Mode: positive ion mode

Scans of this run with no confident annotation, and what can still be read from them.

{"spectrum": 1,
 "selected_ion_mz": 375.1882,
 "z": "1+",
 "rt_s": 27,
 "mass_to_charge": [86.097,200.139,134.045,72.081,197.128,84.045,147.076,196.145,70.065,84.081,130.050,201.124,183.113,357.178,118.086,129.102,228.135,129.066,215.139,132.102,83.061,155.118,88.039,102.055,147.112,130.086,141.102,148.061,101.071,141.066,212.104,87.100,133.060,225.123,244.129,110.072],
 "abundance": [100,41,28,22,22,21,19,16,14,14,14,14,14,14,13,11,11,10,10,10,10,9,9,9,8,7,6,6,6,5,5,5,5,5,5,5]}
[M+H]+ of C15H26N4O7; a weak lead is Leu-Asp-Gln, CC(C)CC(N)C(=O)NC(CC(=O)O)C(=O)NC(CCC(N)=O)C(=O)O or something close to it. Estimated probability 0.52.
Peak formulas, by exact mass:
  70.065 C4H8N+
  72.081 C4H10N+
  83.061 C4H7N2+
  84.045 C4H6NO+
  84.081 C5H10N+
  86.097 C5H12N+
  88.039 C3H6NO2+
  101.071 C4H9N2O+
  102.055 C4H8NO2+
  110.072 C5H8N3+
  118.086 C5H12NO2+
  129.066 C5H9N2O2+
  129.102 C6H13N2O+
  130.050 C5H8NO3+
  130.086 C6H12NO2+
  132.102 C6H14NO2+
  133.060 C4H9N2O3+
  134.045 C4H8NO4+
  141.066 C6H9N2O2+
  141.102 C7H13N2O+
  147.076 C5H11N2O3+
  147.112 C6H15N2O2+
  148.061 C5H10NO4+
  155.118 C8H15N2O+
  183.113 C9H15N2O2+
  196.145 C10H18N3O+
  197.128 C10H17N2O2+
  200.139 C9H18N3O2+
  201.124 C9H17N2O3+
  212.104 C9H14N3O3+
  215.139 C10H19N2O3+
  225.123 C11H17N2O3+
  228.135 C10H18N3O3+
  244.129 C10H18N3O4+
  357.178 C15H25N4O6+ loss of H2O

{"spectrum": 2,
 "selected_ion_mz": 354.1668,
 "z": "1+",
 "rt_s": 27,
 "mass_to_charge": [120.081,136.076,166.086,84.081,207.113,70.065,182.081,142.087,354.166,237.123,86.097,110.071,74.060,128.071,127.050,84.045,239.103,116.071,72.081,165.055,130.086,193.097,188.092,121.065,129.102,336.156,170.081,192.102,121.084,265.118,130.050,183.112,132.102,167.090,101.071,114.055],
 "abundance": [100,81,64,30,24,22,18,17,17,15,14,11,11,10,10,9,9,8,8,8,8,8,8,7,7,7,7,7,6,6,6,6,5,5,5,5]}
C16H24N3O6+; most likely C16H23N3O6 as [M+H]+. No structure assigned. A better scan would help confirm this. Estimated probability 0.73.
Peak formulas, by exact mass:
  70.065 C4H8N+
  72.081 C4H10N+
  74.060 C3H8NO+
  84.045 C4H6NO+
  84.081 C5H10N+
  86.097 C5H12N+
  101.071 C4H9N2O+
  110.071 C5H8N3+
  114.055 C5H8NO2+
  116.071 C5H10NO2+
  120.081 C8H10N+
  121.065 C8H9O+
  127.050 C5H7N2O2+
  128.071 C6H10NO2+
  129.102 C6H13N2O+
  130.050 C5H8NO3+
  130.086 C6H12NO2+
  132.102 C6H14NO2+
  136.076 C8H10NO+
  142.087 C7H12NO2+
  165.055 C9H9O3+
  166.086 C9H12NO2+
  170.081 C8H12NO3+
  182.081 C9H12NO3+
  183.112 C9H15N2O2+
  188.092 C8H14NO4+
  192.102 C11H14NO2+
  193.097 C10H13N2O2+
  207.113 C11H15N2O2+
  237.123 C12H17N2O3+
  239.103 C11H15N2O4+
  265.118 C13H17N2O4+ loss of C3H7NO2
  336.156 C16H22N3O5+ loss of H2O
  354.166 precursor
Ranked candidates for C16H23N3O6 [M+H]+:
  0.08 Thr-Ala-Tyr, CC(NC(=O)C(N)C(C)O)C(=O)NC(Cc1ccc(O)cc1)C(=O)O
  0.06 Ala-Thr-Tyr, CC(N)C(=O)NC(C(=O)NC(Cc1ccc(O)cc1)C(=O)O)C(C)O
  0.86 not listed

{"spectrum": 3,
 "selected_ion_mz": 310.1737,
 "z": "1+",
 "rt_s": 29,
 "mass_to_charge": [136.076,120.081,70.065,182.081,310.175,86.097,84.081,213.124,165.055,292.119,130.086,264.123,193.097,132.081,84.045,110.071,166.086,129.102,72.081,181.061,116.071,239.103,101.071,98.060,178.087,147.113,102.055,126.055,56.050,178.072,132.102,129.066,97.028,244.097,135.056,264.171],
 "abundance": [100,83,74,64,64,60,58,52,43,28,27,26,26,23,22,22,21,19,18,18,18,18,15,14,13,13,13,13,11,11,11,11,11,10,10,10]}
C13H25N3NaO4+; most likely C13H25N3O4 as [M+Na]+. No structure assigned. Estimated probability 0.71.
Peak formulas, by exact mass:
  56.050 C3H6N+
  70.065 C4H8N+
  72.081 C4H10N+
  84.045 C4H6NO+
  84.081 C5H10N+
  86.097 C5H12N+
  97.028 C5H5O2+
  98.060 C5H8NO+
  101.071 C4H9N2O+
  102.055 C4H8NO2+
  110.071 C5H8N3+
  116.071 C5H10NO2+
  120.081 C8H10N+
  126.055 C6H8NO2+
  129.066 C5H9N2O2+
  129.102 C6H13N2O+
  130.086 C6H12NO2+
  132.081 C9H10N+
  132.102 C6H14NO2+
  135.056 C7H7N2O+
  136.076 C8H10NO+
  147.113 C6H15N2O2+
  165.055 C9H9O3+
  166.086 C9H12NO2+
  178.087 C10H12NO2+
  182.081 C9H12NO3+
  193.097 C10H13N2O2+
  213.124 C10H17N2O3+ loss of C3H8NNaO
  310.175 precursor

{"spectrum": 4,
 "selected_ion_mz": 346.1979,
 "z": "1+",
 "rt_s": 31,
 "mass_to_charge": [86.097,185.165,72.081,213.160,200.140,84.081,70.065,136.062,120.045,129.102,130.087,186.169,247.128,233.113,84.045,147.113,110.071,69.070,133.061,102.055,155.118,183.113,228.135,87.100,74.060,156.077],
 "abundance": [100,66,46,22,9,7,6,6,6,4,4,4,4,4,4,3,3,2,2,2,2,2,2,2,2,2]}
C15H28N3O6+; most likely C15H27N3O6 as [M+H]+. No structure assigned. A better scan would help confirm this. Estimated probability 0.85.
Peak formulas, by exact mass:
  70.065 C4H8N+
  72.081 C4H10N+
  84.081 C5H10N+
  86.097 C5H12N+
  120.045 C7H6NO+
  129.102 C6H13N2O+
  130.087 C6H12NO2+
  185.165 C10H21N2O+
  200.140 C9H18N3O2+
  213.160 C11H21N2O2+
Ranked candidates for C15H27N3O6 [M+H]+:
  0.09 Val-Leu-Asp, CC(C)CC(NC(=O)C(N)C(C)C)C(=O)NC(CC(=O)O)C(=O)O
  0.04 Val-Ile-Asp, CCC(C)C(NC(=O)C(N)C(C)C)C(=O)NC(CC(=O)O)C(=O)O
  0.03 Leu-Val-Asp, CC(C)CC(N)C(=O)NC(C(=O)NC(CC(=O)O)C(=O)O)C(C)C
  0.84 not listed

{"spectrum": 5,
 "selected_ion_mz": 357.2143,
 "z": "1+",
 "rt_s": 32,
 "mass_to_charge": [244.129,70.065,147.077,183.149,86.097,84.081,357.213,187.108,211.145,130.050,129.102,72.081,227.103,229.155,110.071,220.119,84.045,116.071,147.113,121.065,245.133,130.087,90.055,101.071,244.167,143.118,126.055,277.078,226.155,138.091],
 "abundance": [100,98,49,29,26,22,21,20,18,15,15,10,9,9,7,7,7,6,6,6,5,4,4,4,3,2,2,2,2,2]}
[M+H]+ of C16H28N4O5; a weak lead is Ile-Pro-Gln, CCC(C)C(N)C(=O)N1CCCC1C(=O)NC(CCC(N)=O)C(=O)O or something close to it. Estimated probability 0.52.
Peak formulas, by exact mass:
  70.065 C4H8N+
  72.081 C4H10N+
  84.045 C4H6NO+
  84.081 C5H10N+
  86.097 C5H12N+
  90.055 C3H8NO2+
  110.071 C5H8N3+
  116.071 C5H10NO2+
  121.065 C8H9O+
  129.102 C6H13N2O+
  130.050 C5H8NO3+
  130.087 C6H12NO2+
  147.077 C5H11N2O3+
  147.113 C6H15N2O2+
  183.149 C10H19N2O+
  187.108 C8H15N2O3+
  211.145 C11H19N2O2+
  220.119 C9H18NO5+
  227.103 C10H15N2O4+
  229.155 C11H21N2O3+
  244.129 C10H18N3O4+
  357.213 precursor
Ranked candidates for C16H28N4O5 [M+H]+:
  0.15 Leu-Pro-Gln, CC(C)CC(N)C(=O)N1CCCC1C(=O)NC(CCC(N)=O)C(=O)O
  0.12 Ile-Pro-Gln, CCC(C)C(N)C(=O)N1CCCC1C(=O)NC(CCC(N)=O)C(=O)O
  0.73 not listed

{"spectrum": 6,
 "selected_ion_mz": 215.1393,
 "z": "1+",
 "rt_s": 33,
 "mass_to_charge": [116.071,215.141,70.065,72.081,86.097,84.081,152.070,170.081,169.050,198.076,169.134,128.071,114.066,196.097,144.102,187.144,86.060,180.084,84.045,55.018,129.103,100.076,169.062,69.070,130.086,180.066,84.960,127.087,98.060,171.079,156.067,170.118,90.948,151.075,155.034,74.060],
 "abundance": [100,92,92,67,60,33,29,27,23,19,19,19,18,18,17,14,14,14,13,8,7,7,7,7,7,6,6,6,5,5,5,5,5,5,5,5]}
C10H19N2O3+; most likely C10H18N2O3 as [M+H]+. No structure assigned. Class: Carboxylic acids and derivatives. Estimated probability 0.86.
Peak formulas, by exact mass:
  55.018 C3H3O+
  69.070 C5H9+
  70.065 C4H8N+
  72.081 C4H10N+
  74.060 C3H8NO+
  84.045 C4H6NO+
  84.081 C5H10N+
  86.060 C4H8NO+
  86.097 C5H12N+
  98.060 C5H8NO+
  100.076 C5H10NO+
  116.071 C5H10NO2+ loss of C5H9NO
  127.087 C6H11N2O+ loss of C4H8O2
  128.071 C6H10NO2+ loss of C4H9NO
  129.103 C6H13N2O+ loss of C4H6O2
  130.086 C6H12NO2+ loss of C4H7NO
  144.102 C7H14NO2+ loss of C3H5NO
  151.075 C9H11O2+ loss of CH8N2O
  152.070 C8H10NO2+ loss of C2H9NO
  156.067 C7H10NO3+ loss of C3H9N
  169.134 C9H17N2O+ loss of CH2O2
  170.081 C8H12NO3+ loss of C2H7N
  170.118 C9H16NO2+ loss of CH3NO
  187.144 C9H19N2O2+ loss of CO
  215.141 precursor

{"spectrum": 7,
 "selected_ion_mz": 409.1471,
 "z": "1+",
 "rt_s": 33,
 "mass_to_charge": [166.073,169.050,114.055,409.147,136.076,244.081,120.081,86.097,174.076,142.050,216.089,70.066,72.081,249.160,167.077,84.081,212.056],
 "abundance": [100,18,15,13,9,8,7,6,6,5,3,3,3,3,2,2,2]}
Ranked ion formulas (unconfirmed): C16H21N6O7+, score 0.52. The first would be C16H20N6O7 as [M+H]+. If C16H21N6O7+: main product ions: 244.081 C10H14NO6+, 174.076 C7H12NO4+, 169.050 C8H9O4+, 166.073 C6H8N5O+, 142.050 C6H8NO3+, 136.076 C8H10NO+, 120.081 C8H10N+, 114.055 C5H8NO2+, 86.097 C5H12N+. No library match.

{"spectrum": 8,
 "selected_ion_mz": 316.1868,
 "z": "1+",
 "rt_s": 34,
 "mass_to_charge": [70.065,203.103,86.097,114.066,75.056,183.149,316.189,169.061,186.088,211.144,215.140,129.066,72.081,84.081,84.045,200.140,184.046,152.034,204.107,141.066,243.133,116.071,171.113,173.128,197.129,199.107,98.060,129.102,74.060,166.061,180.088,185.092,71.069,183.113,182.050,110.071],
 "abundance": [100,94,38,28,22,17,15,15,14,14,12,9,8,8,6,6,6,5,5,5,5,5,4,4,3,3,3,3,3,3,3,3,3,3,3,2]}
[M+H]+ of C14H25N3O5; a weak lead is Ile-Pro-Ser, CCC(C)C(N)C(=O)N1CCCC1C(=O)NC(CO)C(=O)O or something close to it. Class: Polypeptides. Estimated probability 0.50.
Peak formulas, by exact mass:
  70.065 C4H8N+
  72.081 C4H10N+
  75.056 C2H7N2O+
  84.045 C4H6NO+
  84.081 C5H10N+
  86.097 C5H12N+
  114.066 C4H8N3O+
  129.066 C5H9N2O2+
  141.066 C6H9N2O2+
  152.034 C7H6NO3+
  169.061 C7H9N2O3+
  171.113 C8H15N2O2+
  183.149 C10H19N2O+
  186.088 C7H12N3O3+
  200.140 C9H18N3O2+
  203.103 C8H15N2O4+
  211.144 C11H19N2O2+
  215.140 C10H19N2O3+
  243.133 C11H19N2O4+ loss of C3H7NO
  316.189 precursor

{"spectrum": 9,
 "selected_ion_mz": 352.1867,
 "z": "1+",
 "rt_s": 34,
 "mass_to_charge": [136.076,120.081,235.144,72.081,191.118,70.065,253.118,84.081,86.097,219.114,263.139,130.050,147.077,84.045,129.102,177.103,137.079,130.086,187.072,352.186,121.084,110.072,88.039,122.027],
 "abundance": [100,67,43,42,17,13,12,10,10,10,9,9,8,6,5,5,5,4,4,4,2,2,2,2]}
[M+H]+ of C17H25N3O5; a weak lead is Tyr-Val-Ala, CC(NC(=O)C(NC(=O)C(N)Cc1ccc(O)cc1)C(C)C)C(=O)O or something close to it. Estimated probability 0.52.
Peak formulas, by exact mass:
  70.065 C4H8N+
  72.081 C4H10N+
  84.045 C4H6NO+
  84.081 C5H10N+
  86.097 C5H12N+
  120.081 C8H10N+
  129.102 C6H13N2O+
  130.050 C5H8NO3+
  130.086 C6H12NO2+
  136.076 C8H10NO+
  147.077 C5H11N2O3+
  177.103 C10H13N2O+
  191.118 C11H15N2O+
  219.114 C12H15N2O2+
  235.144 C13H19N2O2+
  253.118 C12H17N2O4+ loss of C5H9NO
  263.139 C14H19N2O3+ loss of C3H7NO2
  352.186 precursor
Ranked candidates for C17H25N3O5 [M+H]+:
  0.13 Tyr-Val-Ala, CC(NC(=O)C(NC(=O)C(N)Cc1ccc(O)cc1)C(C)C)C(=O)O
  0.12 Tyr-Ala-Val, CC(NC(=O)C(N)Cc1ccc(O)cc1)C(=O)NC(C(=O)O)C(C)C
  0.03 Val-Tyr-Ala, CC(NC(=O)C(Cc1ccc(O)cc1)NC(=O)C(N)C(C)C)C(=O)O
  0.72 not listed

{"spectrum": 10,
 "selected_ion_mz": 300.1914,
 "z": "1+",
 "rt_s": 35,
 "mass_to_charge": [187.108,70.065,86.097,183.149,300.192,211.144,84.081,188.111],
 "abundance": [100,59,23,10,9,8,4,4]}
C14H26N3O4+; most likely C14H25N3O4 as [M+H]+. No structure assigned. Class: Carboxylic acids and derivatives. Estimated probability 1.00.
Peak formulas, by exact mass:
  70.065 C4H8N+
  84.081 C5H10N+
  86.097 C5H12N+
  183.149 C10H19N2O+
  187.108 C8H15N2O3+
  211.144 C11H19N2O2+ loss of C3H7NO2
  300.192 precursor
Ranked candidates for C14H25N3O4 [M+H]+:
  0.16 Ile-Pro-Ala, CCC(C)C(N)C(=O)N1CCCC1C(=O)NC(C)C(=O)O
  0.11 Leu-Pro-Ala, CC(C)CC(N)C(=O)N1CCCC1C(=O)NC(C)C(=O)O
  0.73 not listed

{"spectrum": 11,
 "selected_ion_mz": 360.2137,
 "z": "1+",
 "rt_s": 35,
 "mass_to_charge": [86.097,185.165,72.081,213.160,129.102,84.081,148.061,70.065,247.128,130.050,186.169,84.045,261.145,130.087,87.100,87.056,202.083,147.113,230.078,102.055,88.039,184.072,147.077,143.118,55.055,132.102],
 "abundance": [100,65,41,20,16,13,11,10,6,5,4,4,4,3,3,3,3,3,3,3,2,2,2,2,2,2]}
[M+H]+ of C16H29N3O6; a weak lead is Leu-Val-Glu, CC(C)CC(N)C(=O)NC(C(=O)NC(CCC(=O)O)C(=O)O)C(C)C or something close to it. Estimated probability 0.51.
Peak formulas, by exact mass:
  70.065 C4H8N+
  72.081 C4H10N+
  84.081 C5H10N+
  86.097 C5H12N+
  129.102 C6H13N2O+
  130.050 C5H8NO3+
  148.061 C5H10NO4+
  185.165 C10H21N2O+
  213.160 C11H21N2O2+
  247.128 C10H19N2O5+
Ranked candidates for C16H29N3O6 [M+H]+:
  0.06 Val-Ile-Glu, CCC(C)C(NC(=O)C(N)C(C)C)C(=O)NC(CCC(=O)O)C(=O)O
  0.04 Leu-Val-Glu, CC(C)CC(N)C(=O)NC(C(=O)NC(CCC(=O)O)C(=O)O)C(C)C
  0.04 Ile-Val-Glu, CCC(C)C(N)C(=O)NC(C(=O)NC(CCC(=O)O)C(=O)O)C(C)C
  0.86 not listed

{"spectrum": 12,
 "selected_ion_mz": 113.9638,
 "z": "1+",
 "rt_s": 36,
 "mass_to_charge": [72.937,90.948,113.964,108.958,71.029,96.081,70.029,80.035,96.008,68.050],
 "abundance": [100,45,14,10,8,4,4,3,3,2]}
Probably not a sample metabolite as such: iron adduct ion, FeC2H4NO+. Estimated probability 0.97.

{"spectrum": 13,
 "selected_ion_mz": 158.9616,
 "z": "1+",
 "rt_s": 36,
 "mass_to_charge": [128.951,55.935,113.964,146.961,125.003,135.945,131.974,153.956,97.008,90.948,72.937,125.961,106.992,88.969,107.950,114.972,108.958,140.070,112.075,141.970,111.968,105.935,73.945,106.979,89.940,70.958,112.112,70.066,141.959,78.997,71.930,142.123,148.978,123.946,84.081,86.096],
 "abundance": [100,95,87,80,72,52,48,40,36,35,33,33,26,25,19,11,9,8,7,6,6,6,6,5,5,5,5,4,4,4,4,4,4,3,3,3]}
Likely inorganic or metal-containing ion. Estimated probability 0.80.

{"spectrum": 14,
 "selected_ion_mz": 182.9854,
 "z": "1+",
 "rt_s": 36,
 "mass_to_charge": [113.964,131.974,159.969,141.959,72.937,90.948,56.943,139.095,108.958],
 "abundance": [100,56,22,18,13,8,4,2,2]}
Likely inorganic or metal-containing ion. Estimated probability 0.80.

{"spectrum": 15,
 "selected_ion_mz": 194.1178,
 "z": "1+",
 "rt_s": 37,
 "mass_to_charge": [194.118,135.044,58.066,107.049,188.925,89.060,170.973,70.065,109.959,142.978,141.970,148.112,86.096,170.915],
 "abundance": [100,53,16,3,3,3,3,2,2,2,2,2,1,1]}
[M]+ of C11H16NO2; best candidate, uncertain: (4-carboxyphenyl)methyl-trimethylazanium, C[N+](C)(C)Cc1ccc(C(=O)O)cc1. Estimated probability 0.56.
Peak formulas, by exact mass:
  58.066 C3H8N+
  70.065 C4H8N+
  107.049 C7H7O+ loss of C4H9NO
  135.044 C8H7O2+ loss of C3H9N
  194.118 precursor
Ranked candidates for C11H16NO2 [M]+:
  0.56 (4-carboxyphenyl)methyl-trimethylazanium, C[N+](C)(C)Cc1ccc(C(=O)O)cc1
  0.06 (3-carboxyphenyl)methyl-trimethylazanium, C[N+](C)(C)Cc1cccc(C(=O)O)c1
  0.38 not listed

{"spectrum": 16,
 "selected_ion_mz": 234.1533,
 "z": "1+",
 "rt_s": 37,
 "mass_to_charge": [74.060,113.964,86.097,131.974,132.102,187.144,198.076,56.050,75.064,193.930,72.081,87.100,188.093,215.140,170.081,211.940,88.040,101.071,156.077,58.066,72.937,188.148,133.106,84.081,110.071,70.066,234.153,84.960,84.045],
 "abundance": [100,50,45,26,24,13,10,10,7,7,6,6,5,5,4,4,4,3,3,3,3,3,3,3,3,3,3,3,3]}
C10H21N2O4+; most likely C10H20N2O4 as [M+H]+. No structure assigned. Class: Carboxylic acids and derivatives. The selected precursor is its M+1 isotope peak. Estimated probability 0.90.
